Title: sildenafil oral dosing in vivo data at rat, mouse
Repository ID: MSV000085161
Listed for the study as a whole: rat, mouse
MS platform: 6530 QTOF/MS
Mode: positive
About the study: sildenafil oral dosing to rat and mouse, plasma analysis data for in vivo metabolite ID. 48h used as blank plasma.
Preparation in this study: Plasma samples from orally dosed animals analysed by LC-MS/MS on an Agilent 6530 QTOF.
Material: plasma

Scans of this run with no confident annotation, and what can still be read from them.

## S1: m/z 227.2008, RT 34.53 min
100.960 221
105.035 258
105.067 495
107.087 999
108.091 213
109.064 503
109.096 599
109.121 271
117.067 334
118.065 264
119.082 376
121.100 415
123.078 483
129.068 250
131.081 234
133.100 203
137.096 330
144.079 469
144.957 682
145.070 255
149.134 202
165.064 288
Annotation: Formula: undetermined. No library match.

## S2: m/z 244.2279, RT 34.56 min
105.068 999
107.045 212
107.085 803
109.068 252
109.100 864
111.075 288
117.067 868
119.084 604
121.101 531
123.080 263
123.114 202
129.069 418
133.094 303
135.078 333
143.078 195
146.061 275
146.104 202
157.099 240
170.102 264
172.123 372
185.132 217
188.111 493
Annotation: Best ion formula, uncertain: C14H30NO2+. A better scan would help confirm this. Much of the strong signal is not assigned to this ion.

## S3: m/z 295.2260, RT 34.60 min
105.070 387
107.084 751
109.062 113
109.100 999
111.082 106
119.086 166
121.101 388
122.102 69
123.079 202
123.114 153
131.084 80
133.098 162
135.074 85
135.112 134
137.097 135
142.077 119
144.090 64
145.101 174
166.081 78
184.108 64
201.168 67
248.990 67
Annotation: Likely formula C18H30O3 ([M+H]+, ion C18H31O3+).
Peaks: 105.070 C8H9+; 107.084 C8H11+; 109.100 C8H13+; 119.086 C9H11+; 121.101 C9H13+; 142.077 C11H10+•; 145.101 C11H13+
Chance of each structure for C18H30O3 [M+H]+: 0.18 juvenile hormone I, CCC(=CCCC(C)=CC(=O)OC)CCC1OC1(C)CC; 0.03 CC(=O)CCC1OC1(C)CCC=C(CO)CCC=C(C)C (in silico); 0.79 something else

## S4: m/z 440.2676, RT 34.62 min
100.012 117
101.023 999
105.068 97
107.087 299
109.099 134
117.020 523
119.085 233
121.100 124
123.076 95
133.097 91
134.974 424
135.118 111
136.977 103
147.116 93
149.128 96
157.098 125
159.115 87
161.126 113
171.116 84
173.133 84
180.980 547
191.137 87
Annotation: Best ion formula, uncertain: C20H42NO7S+.
Peaks: 101.023 C4H5O3+; 119.085 C9H11+; 134.974 C3H3O4S+; 147.116 C11H15+; 171.116 C13H15+; 173.133 C13H17+; 180.980 C4H5O6S+

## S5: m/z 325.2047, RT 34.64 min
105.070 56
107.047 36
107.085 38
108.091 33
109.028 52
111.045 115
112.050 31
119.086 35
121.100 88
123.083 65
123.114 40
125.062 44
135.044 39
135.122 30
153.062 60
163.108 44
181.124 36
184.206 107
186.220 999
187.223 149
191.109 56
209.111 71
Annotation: Small ions: 121.100 C9H13+, 105.070 C8H9+. Formula: undetermined. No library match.

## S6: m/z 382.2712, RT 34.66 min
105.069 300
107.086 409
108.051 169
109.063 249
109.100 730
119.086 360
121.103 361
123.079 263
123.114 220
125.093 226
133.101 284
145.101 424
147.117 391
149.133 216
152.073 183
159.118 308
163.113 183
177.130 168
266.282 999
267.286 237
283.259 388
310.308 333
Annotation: Small ions: 147.117 C11H15+, 145.101 C11H13+, 133.101 C10H13+, 119.086 C9H11+, 107.086 C8H11+, 105.069 C8H9+. Formula: undetermined. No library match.

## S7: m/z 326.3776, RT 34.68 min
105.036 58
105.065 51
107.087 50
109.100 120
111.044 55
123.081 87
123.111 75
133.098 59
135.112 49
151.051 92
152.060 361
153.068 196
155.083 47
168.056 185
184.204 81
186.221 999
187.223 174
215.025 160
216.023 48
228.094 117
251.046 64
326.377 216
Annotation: Tentatively Didecyl-dimethylammonium, CCCCCCCCCC[N+](C)(C)CCCCCCCCCC or a related isomer (C22H48N, [M]+).

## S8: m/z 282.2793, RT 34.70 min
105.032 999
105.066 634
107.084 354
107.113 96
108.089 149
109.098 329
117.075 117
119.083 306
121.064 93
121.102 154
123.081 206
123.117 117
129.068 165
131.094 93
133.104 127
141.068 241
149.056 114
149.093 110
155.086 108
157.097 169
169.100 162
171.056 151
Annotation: Best ion formula, uncertain: C18H36NO+. Much of the strong signal is not assigned to this ion.
